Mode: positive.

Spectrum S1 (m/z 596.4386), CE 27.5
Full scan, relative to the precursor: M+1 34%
m=57.0708 h=145 C4H9+
m=69.0707 h=104 C5H9+
m=71.0863 h=114 C5H11+
m=83.0863 h=196 C6H11+
m=89.0604 h=857 C4H9O2+
m=95.0862 h=120 C7H11+
m=96.9633 h=110
m=107.0861 h=235 C8H11+
m=121.1016 h=212 C9H13+
m=133.0863 h=788 C6H13O3+
m=135.1171 h=1000 C10H15+
m=149.1176 h=144 C7H17O3+
m=149.1328 h=163 C11H17+
m=177.1125 h=212 C8H17O4+
m=191.1797 h=248 C14H23+
m=195.1229 h=114 C8H19O5+
m=239.1494 h=164 C10H23O6+
m=283.1754 h=116 C12H27O7+
ID: Ion formula probably C30H62NO10+. Retention 408 s.

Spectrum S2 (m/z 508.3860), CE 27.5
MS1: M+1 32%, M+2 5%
m=57.0708 h=242 C4H9+
m=71.0863 h=200 C5H11+
m=83.0863 h=205 C6H11+
m=85.1019 h=136 C6H13+
m=89.0604 h=919 C4H9O2+
m=95.0861 h=159 C7H11+
m=107.0860 h=144 C8H11+
m=109.1016 h=128 C8H13+
m=121.1016 h=220 C9H13+
m=133.0862 h=782 C6H13O3+
m=135.1172 h=1000 C10H15+
m=149.1177 h=178 C7H17O3+
m=151.0970 h=144 C6H15O4+
m=177.1125 h=149 C8H17O4+
m=191.1798 h=232 C14H23+
m=195.1231 h=184 C8H19O5+
m=239.1492 h=206 C10H23O6+
m=283.1758 h=145 C12H27O7+
ID: Likely formula C26H50O8 ([M+NH4]+, ion C26H54NO8+). Retention 408 s.

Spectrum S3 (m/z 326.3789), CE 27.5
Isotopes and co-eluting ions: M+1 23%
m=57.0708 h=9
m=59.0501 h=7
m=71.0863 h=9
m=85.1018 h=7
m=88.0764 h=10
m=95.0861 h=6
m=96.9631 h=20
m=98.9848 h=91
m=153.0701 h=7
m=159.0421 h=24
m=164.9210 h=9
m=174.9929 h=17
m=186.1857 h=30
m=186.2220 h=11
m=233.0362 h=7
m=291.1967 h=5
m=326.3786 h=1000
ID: Ion formula probably C22H48N+. Retention 408 s.

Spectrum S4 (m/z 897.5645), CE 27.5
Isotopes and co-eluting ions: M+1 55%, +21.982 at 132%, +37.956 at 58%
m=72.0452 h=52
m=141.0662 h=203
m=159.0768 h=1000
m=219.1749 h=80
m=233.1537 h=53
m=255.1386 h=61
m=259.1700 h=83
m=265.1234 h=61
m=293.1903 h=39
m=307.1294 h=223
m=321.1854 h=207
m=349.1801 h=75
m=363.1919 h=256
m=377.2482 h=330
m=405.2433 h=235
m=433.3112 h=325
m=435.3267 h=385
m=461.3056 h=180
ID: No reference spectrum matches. Formula: undetermined. Fragments with one fitting formula: 159.0768 C6H11N2O3+, 141.0662 C6H9N2O2+. Retention 409 s.

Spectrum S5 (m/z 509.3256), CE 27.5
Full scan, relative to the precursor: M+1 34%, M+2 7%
m=57.0707 h=235 C4H9+
m=69.0707 h=204 C5H9+
m=71.0863 h=146 C5H11+
m=83.0863 h=167 C6H11+
m=85.1018 h=133 C6H13+
m=89.0603 h=1000
m=90.0637 h=230
m=96.9642 h=485
m=121.1016 h=137 C9H13+
m=133.0862 h=623
m=134.0896 h=190
m=135.0032 h=129
m=135.1171 h=575 C10H15+
m=136.1205 h=330
m=149.1177 h=216 C7H17O3+
m=177.1121 h=182
m=239.1494 h=232 C10H23O6+
m=306.8523 h=155
ID: Ion formula probably C27H50KO6+. Retention 410 s.

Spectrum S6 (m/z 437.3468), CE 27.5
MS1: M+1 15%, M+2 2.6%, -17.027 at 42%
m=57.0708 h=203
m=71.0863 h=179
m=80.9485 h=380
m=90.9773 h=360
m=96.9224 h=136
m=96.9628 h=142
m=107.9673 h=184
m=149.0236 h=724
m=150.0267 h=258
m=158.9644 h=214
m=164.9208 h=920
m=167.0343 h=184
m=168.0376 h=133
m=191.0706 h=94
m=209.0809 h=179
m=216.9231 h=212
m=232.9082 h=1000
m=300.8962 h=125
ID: Ion formula C26H46NO4+; adduct and structure open. The selected precursor is its M+1 isotope peak. Retention 411 s.

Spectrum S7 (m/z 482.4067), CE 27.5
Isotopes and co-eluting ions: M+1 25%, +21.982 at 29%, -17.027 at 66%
m=69.0706 h=91 C5H9+
m=71.0862 h=84 C5H11+
m=80.9486 h=124
m=89.0604 h=1000
m=90.9773 h=93
m=107.0707 h=106 C4H11O3+
m=123.1173 h=115 C9H15+
m=133.0863 h=935
m=140.1436 h=101
m=149.1176 h=167 C7H17O3+
m=164.9210 h=96
m=177.1124 h=282
m=202.1079 h=99 C9H16NO4+
m=220.9350 h=104
m=283.1756 h=221 C12H27O7+ loss of C13H29N
m=288.9226 h=95
m=340.3211 h=155
m=441.2988 h=77
ID: Likely formula C25H52O7 ([M+NH4]+, ion C25H56NO7+). Likely class: Organooxygen compounds. Retention 412 s.
Ranked candidates for C25H52O7 [M+NH4]+: CCCCCCCCCCCCCOCCOCCOCCOCCOCCOCCO: 0.14 | CCCCCCCCCCCC(C)OCCOCCOCCOCCOCCOCCO (in silico): 0.08 | something else: 0.78

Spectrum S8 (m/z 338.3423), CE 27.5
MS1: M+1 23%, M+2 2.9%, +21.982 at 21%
m=57.0708 h=637 C4H9+
m=69.0707 h=659 C5H9+
m=71.0863 h=473 C5H11+
m=81.0706 h=562 C6H9+
m=83.0862 h=1000 C6H11+
m=85.1019 h=362 C6H13+
m=95.0861 h=548 C7H11+
m=97.1018 h=925 C7H13+
m=100.0762 h=288 C5H10NO+
m=109.1017 h=400 C8H13+
m=111.1173 h=519 C8H15+
m=114.0918 h=372 C6H12NO+
m=121.1017 h=325 C9H13+
m=135.1171 h=460 C10H15+
m=149.1328 h=388 C11H17+ loss of C11H27NO
m=303.3050 h=395 C22H39+ loss of H2O + NH3
m=321.3153 h=328 C22H41O+ loss of NH3
m=338.3420 h=676 C22H44NO+ (precursor)
ID: Likely formula C22H43NO ([M+H]+, ion C22H44NO+). Likely class: Fatty Acyls. Retention 412 s.

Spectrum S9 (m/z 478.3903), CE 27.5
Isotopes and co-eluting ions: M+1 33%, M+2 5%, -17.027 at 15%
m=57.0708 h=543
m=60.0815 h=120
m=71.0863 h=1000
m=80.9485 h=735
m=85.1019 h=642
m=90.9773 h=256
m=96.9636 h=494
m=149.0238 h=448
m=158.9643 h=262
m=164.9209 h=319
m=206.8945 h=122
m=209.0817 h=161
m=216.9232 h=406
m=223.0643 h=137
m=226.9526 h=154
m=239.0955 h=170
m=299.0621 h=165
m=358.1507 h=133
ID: Ion formula probably C29H52NO4+. This scan alone may not settle the call. Much of the strong signal is not assigned to this ion. Retention 413 s.

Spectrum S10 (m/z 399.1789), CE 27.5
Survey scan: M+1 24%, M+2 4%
m=57.0708 h=599 C4H9+
m=71.0863 h=555 C5H11+
m=80.9486 h=269
m=81.0705 h=189 C6H9+
m=83.0862 h=280 C6H11+
m=85.1018 h=309 C6H13+
m=90.9771 h=206
m=96.9650 h=437
m=101.0602 h=276 C5H9O2+
m=101.0966 h=260 C6H13O+
m=111.0446 h=238 C6H7O2+
m=129.0550 h=414 C6H9O3+
m=135.0034 h=149
m=147.0654 h=245 C6H11O4+
m=164.9211 h=245
m=175.0160 h=157 C8H8KO2+
m=199.0731 h=327 C8H16KO3+
m=296.2954 h=1000
ID: Ion formula C18H32KO7+; adduct and structure open. Likely class: Carboxylic acids and derivatives. Another ion of the same compound would help confirm this. Retention 414 s.

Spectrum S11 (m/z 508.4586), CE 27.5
m=57.0708 h=189 C4H9+
m=71.0863 h=193 C5H11+
m=83.0862 h=145 C6H11+
m=85.1018 h=122 C6H13+
m=89.0604 h=1000
m=95.0861 h=151 C7H11+
m=107.0709 h=103 C4H11O3+
m=107.0861 h=154 C8H11+
m=121.1016 h=147 C9H13+
m=133.0863 h=782
m=135.1172 h=846 C10H15+
m=149.1176 h=172 C7H17O3+
m=153.1276 h=105 C10H17O+
m=177.1124 h=149
m=191.1798 h=201 C14H23+
m=195.1231 h=231 C8H19O5+
m=239.1497 h=139 C10H23O6+
m=283.1762 h=102
ID: Ion formula probably C28H62NO6+. The call may need more than this one scan. The spectrum may be mixed. Retention 414 s.
Ranked candidates for C28H58O6 [M+NH4]+: 2-[2-[2-[2-(2-octadecoxyethoxy)ethoxy]ethoxy]ethoxy]ethanol, CCCCCCCCCCCCCCCCCCOCCOCCOCCOCCOCCO: 0.32 | something else: 0.68

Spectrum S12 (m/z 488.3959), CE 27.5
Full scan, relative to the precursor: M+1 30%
m=57.0708 h=503 C4H9+
m=67.0551 h=34
m=80.9486 h=22
m=90.9773 h=20
m=109.1017 h=113 C8H13+
m=127.1121 h=583 C8H15O+
m=145.1226 h=219 C8H17O2+
m=158.9645 h=28
m=187.1698 h=25
m=205.1802 h=54 C11H25O3+
m=216.9231 h=28
m=327.2536 h=1000 C19H35O4+ loss of C8H19NO2
ID: Ion formula probably C27H54NO6+. Retention 415 s.

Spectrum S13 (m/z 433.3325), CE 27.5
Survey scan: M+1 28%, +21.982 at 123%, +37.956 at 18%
m=57.0708 h=604 C4H9+
m=59.0501 h=33
m=65.9800 h=74
m=65.9820 h=51
m=69.0708 h=27
m=71.0864 h=1000 C5H11+
m=85.1019 h=724 C6H13+
m=90.9774 h=48
m=96.9629 h=41
m=149.0237 h=363 C8H5O3+
m=158.9645 h=29
m=164.9210 h=86
m=167.0341 h=28
m=191.0708 h=71 C11H11O3+
m=209.0813 h=91 C11H13O4+
m=222.8796 h=45
m=306.8523 h=67
m=365.1062 h=40
ID: Likely formula C27H44O4 ([M+H]+, ion C27H45O4+). Likely class: Benzene and substituted derivatives. Retention 416 s.
Ranked candidates for C27H44O4 [M+H]+: CC(C)CCCCCCCOC(=O)c1ccccc1C(=O)OCCCCCCC(C)C: 0.14 | 2-O-decyl 1-O-nonyl benzene-1,2-dicarboxylate, CCCCCCCCCCOC(=O)c1ccccc1C(=O)OCCCCCCCCC: 0.09 | something else: 0.77

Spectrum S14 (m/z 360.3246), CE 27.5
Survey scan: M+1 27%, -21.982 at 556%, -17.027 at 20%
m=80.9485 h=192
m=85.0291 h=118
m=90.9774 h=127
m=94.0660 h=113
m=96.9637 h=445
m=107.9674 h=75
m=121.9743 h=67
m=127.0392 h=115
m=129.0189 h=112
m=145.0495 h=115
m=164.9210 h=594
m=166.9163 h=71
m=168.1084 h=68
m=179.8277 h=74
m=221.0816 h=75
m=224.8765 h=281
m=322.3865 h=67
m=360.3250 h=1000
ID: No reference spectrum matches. Formula: undetermined. Fragments with one fitting formula: 129.0189 C5H5O4+, 127.0392 C6H7O3+, 85.0291 C4H5O2+. Retention 416 s.

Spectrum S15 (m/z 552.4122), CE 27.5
m=57.0708 h=212 C4H9+
m=73.0476 h=231
m=89.0604 h=757 C4H9O2+
m=91.0580 h=544
m=121.1017 h=222 C9H13+
m=133.0863 h=735 C6H13O3+
m=133.1048 h=190
m=135.1172 h=1000 C10H15+
m=191.1799 h=321 C14H23+
m=223.0641 h=532
m=225.0432 h=236
m=239.0954 h=284
m=239.1491 h=204 C10H23O6+
m=285.0102 h=464
m=299.0623 h=681
m=355.0704 h=752
m=359.0291 h=229
m=415.1281 h=209
ID: Ion formula probably C28H58NO9+. The call may need more than this one scan. The spectrum may be mixed. Retention 416 s.
Ranked candidates for C28H54O9 [M+NH4]+: CCCCCCCCCCCCCOCCOCCOCCOCCOCCOC(=O)CCC(=O)OC (in silico): 0.10 | something else: 0.90

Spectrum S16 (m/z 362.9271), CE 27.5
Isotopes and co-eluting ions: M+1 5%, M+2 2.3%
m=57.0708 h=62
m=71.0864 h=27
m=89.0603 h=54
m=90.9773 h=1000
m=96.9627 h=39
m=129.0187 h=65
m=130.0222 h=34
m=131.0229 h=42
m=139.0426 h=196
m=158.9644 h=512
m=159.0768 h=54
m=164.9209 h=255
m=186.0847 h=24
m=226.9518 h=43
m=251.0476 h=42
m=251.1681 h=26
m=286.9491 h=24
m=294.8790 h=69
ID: Reads as salt cluster ion (C5H5O10Na6+). Retention 416 s.

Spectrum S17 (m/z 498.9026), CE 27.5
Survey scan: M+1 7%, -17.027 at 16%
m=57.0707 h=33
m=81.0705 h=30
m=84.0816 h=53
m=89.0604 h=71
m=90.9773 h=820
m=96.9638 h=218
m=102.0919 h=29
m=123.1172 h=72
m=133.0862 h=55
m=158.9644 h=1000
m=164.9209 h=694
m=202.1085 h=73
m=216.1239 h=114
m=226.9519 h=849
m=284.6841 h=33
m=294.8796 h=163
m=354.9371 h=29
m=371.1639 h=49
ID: Likely inorganic or metal-containing ion. Retention 417 s.

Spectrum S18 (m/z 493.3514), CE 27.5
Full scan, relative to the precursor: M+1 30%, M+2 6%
m=57.0708 h=347 C4H9+
m=90.9774 h=40
m=96.9641 h=31
m=109.1017 h=78 C8H13+
m=127.1121 h=515 C8H15O+
m=145.1226 h=175 C8H17O2+
m=205.1799 h=24
m=220.9347 h=52
m=270.2433 h=22
m=288.9216 h=36
m=327.2535 h=1000 C19H35O4+ loss of C8H15NaO2
m=349.2354 h=410 C19H34NaO4+ loss of C8H16O2
m=357.1477 h=157
m=493.3513 h=512 C27H50NaO6+ (precursor)
ID: Ion formula probably C27H50NaO6+. Retention 418 s.

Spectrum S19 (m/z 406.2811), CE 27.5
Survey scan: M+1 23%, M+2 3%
m=57.0709 h=30
m=71.0865 h=39
m=71.9877 h=28
m=72.9426 h=26
m=80.9487 h=45
m=96.9638 h=144
m=129.0186 h=594 C5H5O4+
m=133.9832 h=27
m=135.0035 h=34
m=157.0137 h=87 C6H5O5+
m=164.9209 h=77
m=185.0812 h=1000 C9H13O4+
m=212.1190 h=71
m=224.9484 h=26
m=245.1393 h=127 C12H21O5+ loss of C8H19NO2
m=259.1545 h=49 C13H23O5+ loss of C7H17NO2
m=336.7193 h=30
m=389.7955 h=29
ID: [M+NH4]+ of C20H36O7; a weak lead is CCCCCCOC(=O)C(O)(CC(=O)OCCCC)CC(=O)OCCCC or something close to it. Likely class: Carboxylic acids and derivatives. Retention 418 s.
Ranked candidates for C20H36O7 [M+NH4]+: CCCCCCOC(=O)C(O)(CC(=O)OCCCC)CC(=O)OCCCC: 0.41 | CCCCCCOC(=O)CC(O)(CC(=O)OCCCC)C(=O)OCCCC (in silico): 0.07 | something else: 0.52

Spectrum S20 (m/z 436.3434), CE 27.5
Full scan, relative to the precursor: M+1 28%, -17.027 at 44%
m=57.0708 h=192 C4H9+
m=71.0864 h=336 C5H11+
m=89.0603 h=55
m=96.9224 h=95
m=96.9644 h=74
m=113.1330 h=37
m=133.0862 h=29
m=149.0237 h=1000 C8H5O3+
m=164.9209 h=324
m=167.0342 h=302 C8H7O4+
m=191.0708 h=168 C11H11O3+
m=209.0811 h=239 C11H13O4+
m=232.9082 h=450
m=300.8962 h=49
m=426.3909 h=20
ID: [M+NH4]+ of C26H42O4; a weak lead is Diisononyl phthalate, CC(C)CCCCCCOC(=O)c1ccccc1C(=O)OCCCCCCC(C)C or something close to it. Likely class: Benzene and substituted derivatives. Retention 418 s.
Ranked candidates for C26H42O4 [M+NH4]+: Diisononyl phthalate, CC(C)CCCCCCOC(=O)c1ccccc1C(=O)OCCCCCCC(C)C: 0.27 | 3-O-pentadecyl 1-O-propyl benzene-1,3-dicarboxylate, CCCCCCCCCCCCCCCOC(=O)c1cccc(C(=O)OCCC)c1: 0.03 | Dinonyl phthalate, CCCCCCCCCOC(=O)c1ccccc1C(=O)OCCCCCCCCC: 0.03 | Octyl decyl phthalate, CCCCCCCCCCOC(=O)c1ccccc1C(=O)OCCCCCCCC: 0.03 | something else: 0.64

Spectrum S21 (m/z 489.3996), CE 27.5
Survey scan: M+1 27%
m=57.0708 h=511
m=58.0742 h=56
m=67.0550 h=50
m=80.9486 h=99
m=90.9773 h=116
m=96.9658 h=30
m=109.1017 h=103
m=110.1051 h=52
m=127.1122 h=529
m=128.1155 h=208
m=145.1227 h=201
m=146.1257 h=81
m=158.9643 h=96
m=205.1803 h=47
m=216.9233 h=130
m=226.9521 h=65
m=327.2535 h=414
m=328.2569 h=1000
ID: Ion formula C27H54NO6+; adduct and structure open. Likely class: Glycerolipids. The selected precursor is its M+1 isotope peak. Retention 420 s.

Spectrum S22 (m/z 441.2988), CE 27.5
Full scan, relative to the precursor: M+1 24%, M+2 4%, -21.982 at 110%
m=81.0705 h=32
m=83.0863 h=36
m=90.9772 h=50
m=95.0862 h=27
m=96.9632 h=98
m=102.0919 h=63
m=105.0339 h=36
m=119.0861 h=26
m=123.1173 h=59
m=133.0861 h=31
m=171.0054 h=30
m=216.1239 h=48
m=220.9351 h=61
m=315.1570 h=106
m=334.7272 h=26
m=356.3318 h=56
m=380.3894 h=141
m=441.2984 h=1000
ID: Ion formula C26H42NaO4+; adduct and structure open. This scan alone may not settle the call. Retention 421 s.

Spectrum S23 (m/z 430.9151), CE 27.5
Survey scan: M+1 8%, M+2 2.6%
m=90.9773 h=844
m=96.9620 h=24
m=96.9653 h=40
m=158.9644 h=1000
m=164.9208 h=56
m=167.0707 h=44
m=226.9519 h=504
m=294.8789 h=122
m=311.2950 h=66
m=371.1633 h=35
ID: Reads as salt cluster ion (C6H6O12Na7+). Retention 421 s.

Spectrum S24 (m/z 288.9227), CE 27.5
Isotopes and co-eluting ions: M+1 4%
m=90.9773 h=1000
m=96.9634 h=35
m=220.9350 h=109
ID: Likely inorganic or metal-containing ion. Retention 422 s.

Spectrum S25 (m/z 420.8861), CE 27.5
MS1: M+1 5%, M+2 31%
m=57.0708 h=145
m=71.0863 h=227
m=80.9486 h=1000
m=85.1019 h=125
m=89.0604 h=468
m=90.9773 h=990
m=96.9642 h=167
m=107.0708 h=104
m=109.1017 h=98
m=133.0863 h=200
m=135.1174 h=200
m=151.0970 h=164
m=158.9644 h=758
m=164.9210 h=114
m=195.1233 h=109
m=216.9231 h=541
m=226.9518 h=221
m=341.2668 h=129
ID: Likely inorganic or metal-containing ion. Retention 422 s.

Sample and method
Source: Homo sapiens
MS platform: Thermo Q Exactive Orbitrap
Preparation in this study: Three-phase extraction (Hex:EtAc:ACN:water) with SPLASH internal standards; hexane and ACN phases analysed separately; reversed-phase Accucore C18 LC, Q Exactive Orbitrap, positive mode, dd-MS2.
Extract: acetonitrile phase (polar lipids)
Material: adipose tissue
Clinical group: healthy
Sample: sample source: Gluteal WAT; chromatography: Reversed phase; Thermo Accucore C18 (150 x 2.1mm,2.6um)
Data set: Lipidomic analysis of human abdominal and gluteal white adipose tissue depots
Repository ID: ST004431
